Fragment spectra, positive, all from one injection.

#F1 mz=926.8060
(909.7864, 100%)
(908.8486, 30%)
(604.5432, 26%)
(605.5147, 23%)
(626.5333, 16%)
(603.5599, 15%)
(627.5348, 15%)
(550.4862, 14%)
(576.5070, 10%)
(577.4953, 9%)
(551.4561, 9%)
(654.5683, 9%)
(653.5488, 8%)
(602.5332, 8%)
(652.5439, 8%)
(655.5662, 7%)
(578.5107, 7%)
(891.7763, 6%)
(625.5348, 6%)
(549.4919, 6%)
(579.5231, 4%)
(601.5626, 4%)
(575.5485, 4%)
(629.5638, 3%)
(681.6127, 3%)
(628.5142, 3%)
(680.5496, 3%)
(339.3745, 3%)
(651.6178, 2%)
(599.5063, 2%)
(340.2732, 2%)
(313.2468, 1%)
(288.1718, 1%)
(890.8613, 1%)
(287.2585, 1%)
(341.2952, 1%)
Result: Best ion formula, uncertain: C59H106NO6+. What was isolated is the M+2 isotope of that ion. RT = 1643 s

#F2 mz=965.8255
(948.7588, 100%)
(644.5105, 78%) = C39H68N2O5+•
(947.7068, 75%)
(880.7263, 50%) = C55H96N2O6+•
(643.5040, 49%) = C39H67N2O5+
(905.7621, 35%) = C59H101O6+ (loss of C2H8N2)
(617.4796, 34%) = C38H65O6+
(619.5712, 28%) = C43H73NO+•
(618.5806, 26%) = C40H76NO3+
(642.6277, 22%)
(620.5292, 18%) = C41H68N2O2+•
(590.6848, 12%)
(641.5110, 12%) = C41H69O5+
(616.6002, 11%) = C41H78NO2+
(930.9154, 10%)
(665.6496, 9%)
(653.6204, 8%)
(647.6982, 7%)
(654.4967, 7%)
(881.3478, 7%)
(591.5543, 7%)
(615.5241, 7%)
(587.4201, 7%)
(260.1118, 6%) = C11H18NO6+
(645.6116, 6%) = C38H81N2O5+
(640.6119, 6%)
(684.7240, 6%)
(341.3968, 6%)
(694.6820, 5%)
(417.1625, 5%)
(648.5201, 5%) = C39H70NO6+
(637.5957, 5%)
(599.5504, 4%) = C39H71N2O2+
(655.6775, 4%) = C46H87O+
(929.9072, 4%)
(664.6024, 4%) = C45H78NO2+
Result: Best ion formula, uncertain: C61H109N2O6+. This ion alone may not settle the call. Confidence 0.78. RT = 1645 s

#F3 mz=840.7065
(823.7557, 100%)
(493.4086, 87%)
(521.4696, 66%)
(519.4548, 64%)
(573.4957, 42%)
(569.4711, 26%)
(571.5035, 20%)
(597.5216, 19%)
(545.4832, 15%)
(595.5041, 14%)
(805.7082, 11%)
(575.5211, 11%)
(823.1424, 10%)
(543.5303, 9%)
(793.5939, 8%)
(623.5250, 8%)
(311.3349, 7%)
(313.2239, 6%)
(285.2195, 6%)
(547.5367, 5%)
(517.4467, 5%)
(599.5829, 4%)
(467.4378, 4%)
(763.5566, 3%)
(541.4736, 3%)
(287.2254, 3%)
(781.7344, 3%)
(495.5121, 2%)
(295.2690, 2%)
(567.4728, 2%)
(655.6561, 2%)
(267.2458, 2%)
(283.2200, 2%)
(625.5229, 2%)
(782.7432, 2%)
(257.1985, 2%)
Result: Best ion formula, uncertain: C53H94NO6+. RT = 1558 s

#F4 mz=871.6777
(543.4387, 100%)
(643.5016, 75%)
(617.4765, 60%)
(351.2242, 24%)
(615.4786, 16%) = C42H63O3+
(645.5068, 14%)
(521.4591, 11%)
(567.4517, 11%) = C39H60NaO+
(619.4623, 11%)
(671.5534, 10%)
(621.4983, 7%) = C43H66NaO+
(544.4426, 6%)
(644.5102, 6%)
(589.4589, 6%)
(618.4431, 5%)
(541.4560, 5%)
(593.5637, 4%)
(595.4803, 4%)
(616.6580, 2%)
Result: Best ion formula, uncertain: C55H92NaO6+. RT = 1570 s

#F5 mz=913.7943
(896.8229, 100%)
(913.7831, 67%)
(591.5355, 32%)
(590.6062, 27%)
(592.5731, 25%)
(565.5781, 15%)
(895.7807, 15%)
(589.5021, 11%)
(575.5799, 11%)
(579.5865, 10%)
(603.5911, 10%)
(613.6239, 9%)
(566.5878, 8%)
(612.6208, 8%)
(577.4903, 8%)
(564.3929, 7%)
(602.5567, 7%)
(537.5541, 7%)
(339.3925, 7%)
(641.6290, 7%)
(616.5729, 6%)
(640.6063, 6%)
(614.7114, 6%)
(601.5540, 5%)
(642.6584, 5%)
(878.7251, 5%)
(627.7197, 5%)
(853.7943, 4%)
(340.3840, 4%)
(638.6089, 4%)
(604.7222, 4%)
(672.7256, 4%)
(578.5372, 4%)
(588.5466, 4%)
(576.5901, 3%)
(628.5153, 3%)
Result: Ion formula C57H105N2O6+; adduct and structure open. This ion alone may not settle the call. RT = 1632 s

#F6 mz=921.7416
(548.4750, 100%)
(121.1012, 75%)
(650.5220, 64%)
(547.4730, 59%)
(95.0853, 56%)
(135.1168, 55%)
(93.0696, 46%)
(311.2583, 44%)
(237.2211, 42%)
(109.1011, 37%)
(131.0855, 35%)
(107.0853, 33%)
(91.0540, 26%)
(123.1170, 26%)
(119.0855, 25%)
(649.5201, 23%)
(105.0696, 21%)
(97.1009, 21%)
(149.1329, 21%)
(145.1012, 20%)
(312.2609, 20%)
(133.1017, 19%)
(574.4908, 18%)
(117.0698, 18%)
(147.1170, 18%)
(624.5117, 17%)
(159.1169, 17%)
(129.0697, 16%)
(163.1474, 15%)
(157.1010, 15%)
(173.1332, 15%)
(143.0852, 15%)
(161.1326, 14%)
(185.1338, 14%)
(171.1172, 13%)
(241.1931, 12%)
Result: By mass alone: 173.1332 C13H17+, 171.1172 C13H15+, 163.1474 C12H19+, 161.1326 C12H17+, 159.1169 C12H15+, 157.1010 C12H13+, 149.1329 C11H17+, 147.1170 C11H15+, 145.1012 C11H13+, 143.0852 C11H11+, 135.1168 C10H15+, 133.1017 C10H13+, 131.0855 C10H11+, 129.0697 C10H9+, 123.1170 C9H15+, 121.1012 C9H13+, 119.0855 C9H11+, 117.0698 C9H9+, 109.1011 C8H13+, 107.0853 C8H11+, 105.0696 C8H9+, 97.1009 C7H13+, 95.0853 C7H11+, 93.0696 C7H9+, 91.0540 C7H7+. RT = 1591 s

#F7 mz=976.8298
(959.8567, 100%)
(603.5839, 66%) = C44H75+
(677.5981, 51%) = C42H79NO5+•
(601.5547, 15%) = C40H73O3+
(339.2921, 11%) = C24H37N+•
(941.8378, 6%)
(627.5452, 6%)
(679.6484, 6%)
(705.6227, 5%)
(575.5604, 4%)
(653.6472, 4%)
(321.2692, 3%)
(655.7217, 3%)
(651.6231, 3%)
(703.6588, 3%)
(629.6175, 3%)
(395.3224, 2%)
(625.5800, 1%)
(649.5198, 1%)
(341.3589, 1%)
(695.5851, 1%)
Result: Ion formula C63H110NO6+; adduct and structure open. Class: Glycerolipids. Confidence 0.93. RT = 1650 s

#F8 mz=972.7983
(955.8340, 100%)
(627.5929, 96%) = C39H79O5+
(625.5695, 52%) = C46H73+
(651.5646, 38%)
(649.5740, 24%) = C41H77O5+
(623.5332, 14%)
(673.5751, 14%) = C43H77O5+
(701.6030, 11%)
(599.6091, 11%)
(311.2526, 10%)
(937.9205, 9%)
(597.5306, 8%)
(629.5417, 7%)
(339.3013, 6%)
(653.6107, 6%)
(626.7060, 5%)
(675.5424, 4%)
(677.6842, 3%)
(313.2774, 3%)
(647.6187, 3%)
(621.5759, 3%)
(293.2135, 2%)
(624.5698, 2%)
(269.2364, 2%)
(295.2238, 2%)
(363.3368, 2%)
(297.2628, 1%)
(287.3339, 1%)
(289.3199, 1%)
(337.2911, 1%)
(914.6722, 1%)
(387.3707, 1%)
(669.6143, 1%)
(321.3905, 1%)
(655.6269, 1%)
(601.6060, 1%)
Result: Best ion formula, uncertain: C63H106NO6+. Class: Glycerolipids. Confidence 0.77. RT = 1612 s

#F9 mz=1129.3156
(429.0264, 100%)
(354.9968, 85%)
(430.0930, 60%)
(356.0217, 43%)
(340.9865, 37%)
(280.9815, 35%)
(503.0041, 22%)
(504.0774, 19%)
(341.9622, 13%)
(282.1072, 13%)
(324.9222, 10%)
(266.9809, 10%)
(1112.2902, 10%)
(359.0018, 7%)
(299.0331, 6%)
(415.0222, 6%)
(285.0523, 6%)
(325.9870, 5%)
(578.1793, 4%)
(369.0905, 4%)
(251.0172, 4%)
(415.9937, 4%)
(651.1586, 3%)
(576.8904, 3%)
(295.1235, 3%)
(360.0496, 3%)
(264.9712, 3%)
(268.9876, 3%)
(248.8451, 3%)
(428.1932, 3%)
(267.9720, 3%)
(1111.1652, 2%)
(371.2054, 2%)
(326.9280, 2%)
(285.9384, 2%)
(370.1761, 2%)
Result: Reads as siloxane background ion. This scan alone may not settle the call. Confidence 0.93. RT = 1525 s

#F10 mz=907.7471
(632.5601, 100%) = C40H74NO4+
(822.6244, 65%)
(890.7420, 62%)
(847.7206, 42%) = C56H95O5+ (loss of CH4N2O)
(580.4607, 38%) = C37H60N2O3+•
(631.5401, 31%) = C39H71N2O4+
(849.6920, 26%)
(579.4916, 21%)
(890.0085, 19%)
(608.6517, 16%)
(534.4705, 16%) = C30H64NO6+
(636.5911, 9%) = C40H78NO4+
(533.5576, 9%)
(607.3924, 9%)
(650.5533, 6%) = C43H72NO3+
(560.5835, 6%)
(622.4574, 6%)
(893.7679, 6%)
(621.6760, 5%)
(553.4848, 5%)
(610.4652, 4%)
(625.6267, 4%)
(552.4272, 4%)
(655.5466, 4%)
(849.0388, 4%)
(823.3567, 4%)
(592.7355, 4%)
(649.5056, 4%)
(889.2606, 4%)
(554.5306, 3%)
(429.2211, 3%)
(596.0489, 3%)
(559.5210, 3%)
(663.7321, 3%)
(561.6237, 3%)
(355.1681, 3%)
Result: Best ion formula, uncertain: C57H99N2O6+. This ion alone may not settle the call. Confidence 0.57. RT = 1573 s

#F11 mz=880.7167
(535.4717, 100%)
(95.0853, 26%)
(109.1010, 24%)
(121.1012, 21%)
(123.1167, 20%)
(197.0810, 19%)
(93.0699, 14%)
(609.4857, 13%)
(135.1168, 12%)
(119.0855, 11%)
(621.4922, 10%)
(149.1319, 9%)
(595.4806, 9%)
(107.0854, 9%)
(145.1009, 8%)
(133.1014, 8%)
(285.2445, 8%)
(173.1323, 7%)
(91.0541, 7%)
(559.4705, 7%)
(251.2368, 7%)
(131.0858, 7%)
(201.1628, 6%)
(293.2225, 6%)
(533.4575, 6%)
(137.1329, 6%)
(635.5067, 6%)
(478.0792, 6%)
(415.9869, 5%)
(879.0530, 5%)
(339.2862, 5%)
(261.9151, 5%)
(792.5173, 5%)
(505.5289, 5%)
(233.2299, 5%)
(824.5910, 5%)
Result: By mass alone: 173.1323 C13H17+, 149.1319 C11H17+, 145.1009 C11H13+, 137.1329 C10H17+, 135.1168 C10H15+, 133.1014 C10H13+, 131.0858 C10H11+, 123.1167 C9H15+, 121.1012 C9H13+, 119.0855 C9H11+, 109.1010 C8H13+, 107.0854 C8H11+, 95.0853 C7H11+, 93.0699 C7H9+, 91.0541 C7H7+. RT = 1591 s

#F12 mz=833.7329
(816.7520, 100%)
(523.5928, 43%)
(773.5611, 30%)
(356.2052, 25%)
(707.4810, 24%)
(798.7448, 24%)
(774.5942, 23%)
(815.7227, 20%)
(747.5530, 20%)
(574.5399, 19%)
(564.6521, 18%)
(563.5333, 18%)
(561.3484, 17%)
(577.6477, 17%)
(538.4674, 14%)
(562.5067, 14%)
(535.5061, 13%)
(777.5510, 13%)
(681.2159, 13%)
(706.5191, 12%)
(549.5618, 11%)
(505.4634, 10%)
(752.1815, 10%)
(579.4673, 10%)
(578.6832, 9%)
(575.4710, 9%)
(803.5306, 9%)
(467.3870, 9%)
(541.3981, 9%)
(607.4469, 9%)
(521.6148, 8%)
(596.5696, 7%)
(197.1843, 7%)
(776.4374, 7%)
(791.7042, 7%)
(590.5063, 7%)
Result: Best ion formula, uncertain: C51H97N2O6+. This ion alone may not settle the call. RT = 1589 s

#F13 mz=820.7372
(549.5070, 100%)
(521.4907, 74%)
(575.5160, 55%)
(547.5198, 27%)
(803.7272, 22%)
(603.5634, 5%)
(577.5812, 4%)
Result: Best ion formula, uncertain: C51H98NO6+. RT = 1617 s

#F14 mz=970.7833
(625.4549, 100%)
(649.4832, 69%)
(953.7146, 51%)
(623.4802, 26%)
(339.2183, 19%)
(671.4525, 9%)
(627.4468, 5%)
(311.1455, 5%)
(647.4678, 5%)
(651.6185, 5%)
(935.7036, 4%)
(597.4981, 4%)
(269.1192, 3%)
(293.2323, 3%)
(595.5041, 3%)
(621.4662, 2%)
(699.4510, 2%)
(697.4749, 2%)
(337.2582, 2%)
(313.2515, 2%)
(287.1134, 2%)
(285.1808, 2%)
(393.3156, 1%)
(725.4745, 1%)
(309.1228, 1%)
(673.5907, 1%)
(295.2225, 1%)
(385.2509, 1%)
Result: Ion formula C63H104NO6+; adduct and structure open. This scan alone may not settle the call. RT = 1598 s

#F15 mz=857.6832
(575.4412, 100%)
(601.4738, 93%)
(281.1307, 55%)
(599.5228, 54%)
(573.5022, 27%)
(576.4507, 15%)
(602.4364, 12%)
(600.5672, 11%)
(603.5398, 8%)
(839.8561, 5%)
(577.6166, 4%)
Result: Ion formula C51H94NaO8+; adduct and structure open. This scan alone may not settle the call. RT = 1539 s

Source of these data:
Species: Homo sapiens
Instrument: LTQ Orbitrap Velos
This injection: strain: Huh7 cell line; treatment: Zika virus infection; time: 24 h post infection; material: cultured cells (lipid extract); method: positive ion mode lipidomics, LC-MS/MS
Study: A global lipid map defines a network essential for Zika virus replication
